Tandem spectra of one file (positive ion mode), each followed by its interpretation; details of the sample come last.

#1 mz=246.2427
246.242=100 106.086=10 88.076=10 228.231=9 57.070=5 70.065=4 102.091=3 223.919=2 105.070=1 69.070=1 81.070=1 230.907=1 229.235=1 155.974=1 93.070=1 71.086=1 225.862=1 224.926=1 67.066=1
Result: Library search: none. No formula scored well. Small ions: 106.086 C4H12NO2+, 102.091 C5H12NO+, 88.076 C4H10NO+, 57.070 C4H9+. Observed at 3.5 min.

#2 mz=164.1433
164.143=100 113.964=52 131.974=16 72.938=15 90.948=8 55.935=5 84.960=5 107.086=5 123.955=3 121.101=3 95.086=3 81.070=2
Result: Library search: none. No formula scored well. Small ions: 107.086 C8H11+. Observed at 3.5 min.

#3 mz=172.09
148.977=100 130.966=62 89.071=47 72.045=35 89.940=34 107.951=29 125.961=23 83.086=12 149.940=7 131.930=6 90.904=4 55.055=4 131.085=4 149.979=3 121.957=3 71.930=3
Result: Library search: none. No formula scored well. Small ions: 83.086 C6H11+. Observed at 3.5 min.

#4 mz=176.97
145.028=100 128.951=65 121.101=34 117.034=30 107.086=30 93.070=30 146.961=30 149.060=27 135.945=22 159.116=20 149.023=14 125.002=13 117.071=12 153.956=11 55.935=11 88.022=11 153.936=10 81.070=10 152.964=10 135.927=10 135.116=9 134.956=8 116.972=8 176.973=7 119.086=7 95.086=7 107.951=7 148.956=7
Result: Reads as inorganic or metal-containing ion. This scan alone may not settle the call. (p = 0.78). Observed at 3.5 min.

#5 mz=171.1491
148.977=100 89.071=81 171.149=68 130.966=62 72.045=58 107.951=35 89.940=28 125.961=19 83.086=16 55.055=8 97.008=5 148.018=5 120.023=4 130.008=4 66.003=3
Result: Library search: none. No formula scored well. Small ions: 89.071 C3H9N2O+, 83.086 C6H11+, 72.045 C3H6NO+, 55.055 C4H7+. Observed at 3.6 min.

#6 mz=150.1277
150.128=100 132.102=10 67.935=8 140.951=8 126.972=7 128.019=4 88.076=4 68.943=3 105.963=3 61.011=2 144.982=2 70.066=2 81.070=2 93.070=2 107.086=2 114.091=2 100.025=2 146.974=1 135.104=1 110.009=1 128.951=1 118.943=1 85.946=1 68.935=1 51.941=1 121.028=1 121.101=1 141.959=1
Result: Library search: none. No formula scored well. Small ions: 107.086 C8H11+, 93.070 C7H9+, 81.070 C6H9+, 70.066 C4H8N+. Commonly read as 70.066 (proline immonium), though other structures fit. Observed at 3.6 min.

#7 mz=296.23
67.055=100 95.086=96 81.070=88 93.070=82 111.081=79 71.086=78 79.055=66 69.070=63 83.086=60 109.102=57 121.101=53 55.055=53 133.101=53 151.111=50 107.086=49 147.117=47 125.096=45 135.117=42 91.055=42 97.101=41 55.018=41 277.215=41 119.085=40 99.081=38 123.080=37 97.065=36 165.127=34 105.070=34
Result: A weak lead: FA 18:3;O, C18H30O3, [M+H]+. The selected precursor is its M+1 isotope peak. (p = 0.52). Observed at 3.6 min.

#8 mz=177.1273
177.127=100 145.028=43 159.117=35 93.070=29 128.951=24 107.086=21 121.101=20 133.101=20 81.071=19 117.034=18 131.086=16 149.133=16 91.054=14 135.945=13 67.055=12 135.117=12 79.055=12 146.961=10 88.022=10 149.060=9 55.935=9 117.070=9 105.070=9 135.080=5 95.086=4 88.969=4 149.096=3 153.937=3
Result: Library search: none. No formula scored well. Small ions: 159.117 C12H15+, 149.133 C11H17+, 131.086 C10H11+, 117.070 C9H9+, 107.086 C8H11+, 105.070 C8H9+, 95.086 C7H11+, 93.070 C7H9+, 91.054 C7H7+, 81.071 C6H9+, 79.055 C6H7+, 67.055 C5H7+. Commonly read as 91.054 (benzyl or tropylium), though other structures fit. Observed at 3.6 min.

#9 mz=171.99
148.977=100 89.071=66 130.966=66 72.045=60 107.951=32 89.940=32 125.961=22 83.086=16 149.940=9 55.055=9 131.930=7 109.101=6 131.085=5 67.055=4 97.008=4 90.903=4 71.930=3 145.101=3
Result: Reads as inorganic or metal-containing ion. (p = 0.80). Observed at 3.6 min.

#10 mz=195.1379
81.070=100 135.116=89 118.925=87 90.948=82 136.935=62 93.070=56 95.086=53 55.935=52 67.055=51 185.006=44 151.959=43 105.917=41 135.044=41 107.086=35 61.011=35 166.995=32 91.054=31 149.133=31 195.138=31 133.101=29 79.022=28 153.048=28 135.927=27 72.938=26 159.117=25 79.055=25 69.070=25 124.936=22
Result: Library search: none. No formula scored well. Small ions: 149.133 C11H17+, 107.086 C8H11+, 95.086 C7H11+, 93.070 C7H9+, 91.054 C7H7+, 81.070 C6H9+, 79.055 C6H7+, 69.070 C5H9+, 67.055 C5H7+. Commonly read as 91.054 (benzyl or tropylium), though other structures fit. Observed at 3.6 min.

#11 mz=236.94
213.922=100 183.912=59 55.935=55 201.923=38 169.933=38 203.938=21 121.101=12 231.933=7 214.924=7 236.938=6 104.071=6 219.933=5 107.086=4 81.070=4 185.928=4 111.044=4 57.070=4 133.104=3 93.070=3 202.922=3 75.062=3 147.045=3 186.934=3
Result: Reads as inorganic or metal-containing ion. (p = 0.80). Observed at 3.6 min.

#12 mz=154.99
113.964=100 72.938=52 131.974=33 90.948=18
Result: Reads as inorganic or metal-containing ion. (p = 0.80). Observed at 3.6 min.

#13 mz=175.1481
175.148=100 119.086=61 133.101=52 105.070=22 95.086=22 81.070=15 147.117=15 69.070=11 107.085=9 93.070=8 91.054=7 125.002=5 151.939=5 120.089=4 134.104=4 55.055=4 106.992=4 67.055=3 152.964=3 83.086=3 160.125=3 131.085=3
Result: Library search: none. No formula scored well. Small ions: 147.117 C11H15+, 119.086 C9H11+, 107.085 C8H11+, 105.070 C8H9+, 95.086 C7H11+, 93.070 C7H9+, 91.054 C7H7+, 81.070 C6H9+, 69.070 C5H9+, 67.055 C5H7+, 55.055 C4H7+. Observed at 3.7 min.

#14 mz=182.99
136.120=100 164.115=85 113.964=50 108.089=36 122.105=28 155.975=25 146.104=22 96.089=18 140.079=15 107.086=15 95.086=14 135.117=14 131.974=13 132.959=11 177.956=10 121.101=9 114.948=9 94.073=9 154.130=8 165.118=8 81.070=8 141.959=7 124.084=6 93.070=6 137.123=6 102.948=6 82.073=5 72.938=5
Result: Reads as inorganic or metal-containing ion. This scan alone may not settle the call. (p = 0.78). Observed at 3.7 min.

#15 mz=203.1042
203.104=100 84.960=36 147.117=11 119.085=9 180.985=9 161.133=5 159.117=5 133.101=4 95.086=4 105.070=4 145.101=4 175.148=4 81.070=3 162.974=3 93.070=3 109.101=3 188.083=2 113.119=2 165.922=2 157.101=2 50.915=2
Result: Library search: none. No formula scored well. Small ions: 147.117 C11H15+, 119.085 C9H11+, 109.101 C8H13+, 105.070 C8H9+, 95.086 C7H11+, 93.070 C7H9+, 81.070 C6H9+. Observed at 3.7 min.

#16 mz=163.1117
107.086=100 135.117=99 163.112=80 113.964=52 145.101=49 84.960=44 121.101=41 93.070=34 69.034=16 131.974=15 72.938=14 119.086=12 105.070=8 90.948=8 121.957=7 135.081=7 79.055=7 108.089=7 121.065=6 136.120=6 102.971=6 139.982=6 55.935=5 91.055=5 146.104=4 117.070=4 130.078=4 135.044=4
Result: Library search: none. No formula scored well. Small ions: 145.101 C11H13+, 135.081 C9H11O+, 121.065 C8H9O+, 119.086 C9H11+, 107.086 C8H11+, 105.070 C8H9+, 93.070 C7H9+, 79.055 C6H7+, 69.034 C4H5O+. Observed at 3.7 min.

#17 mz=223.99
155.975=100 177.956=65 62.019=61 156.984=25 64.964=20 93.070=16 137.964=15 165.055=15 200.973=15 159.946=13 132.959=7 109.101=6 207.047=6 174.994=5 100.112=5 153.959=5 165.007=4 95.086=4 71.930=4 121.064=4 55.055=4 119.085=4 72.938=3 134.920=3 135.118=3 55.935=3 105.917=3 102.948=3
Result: Reads as inorganic or metal-containing ion. (p = 0.80). Observed at 3.7 min.

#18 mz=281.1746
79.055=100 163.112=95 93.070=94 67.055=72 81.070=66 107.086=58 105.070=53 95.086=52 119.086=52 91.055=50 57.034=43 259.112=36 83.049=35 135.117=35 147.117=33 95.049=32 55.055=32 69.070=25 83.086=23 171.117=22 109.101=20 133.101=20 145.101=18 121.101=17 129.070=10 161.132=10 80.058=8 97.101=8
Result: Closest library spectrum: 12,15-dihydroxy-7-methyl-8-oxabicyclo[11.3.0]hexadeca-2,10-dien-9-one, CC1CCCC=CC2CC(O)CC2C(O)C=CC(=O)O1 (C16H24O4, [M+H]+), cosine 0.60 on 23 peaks; too weak to name it. No formula scored well. Small ions: 163.112 C11H15O+, 161.132 C12H17+, 147.117 C11H15+, 145.101 C11H13+, 119.086 C9H11+, 109.101 C8H13+, 107.086 C8H11+, 105.070 C8H9+, 97.101 C7H13+, 95.086 C7H11+, 95.049 C6H7O+, 93.070 C7H9+, 91.055 C7H7+, 83.086 C6H11+, 83.049 C5H7O+, 81.070 C6H9+, 79.055 C6H7+, 69.070 C5H9+, 67.055 C5H7+, 55.055 C4H7+. Commonly read as 91.055 (benzyl or tropylium), though other structures fit. Observed at 3.7 min.

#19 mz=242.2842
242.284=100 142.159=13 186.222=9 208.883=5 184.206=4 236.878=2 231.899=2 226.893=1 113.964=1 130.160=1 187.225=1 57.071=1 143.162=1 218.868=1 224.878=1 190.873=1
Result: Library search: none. No formula scored well. Small ions: 142.159 C9H20N+, 130.160 C8H20N+. Observed at 3.7 min.

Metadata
Organism or sample type: Euphorbiaceae
MS platform: Q-Exactive Plus
Preparation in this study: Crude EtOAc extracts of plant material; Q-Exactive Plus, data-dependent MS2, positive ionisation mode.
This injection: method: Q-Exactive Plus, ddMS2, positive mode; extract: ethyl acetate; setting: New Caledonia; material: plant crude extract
Project: New Caledonian Euphorbiaceae part1
Tags: euphorbiaceae, new-caledonia
MassIVE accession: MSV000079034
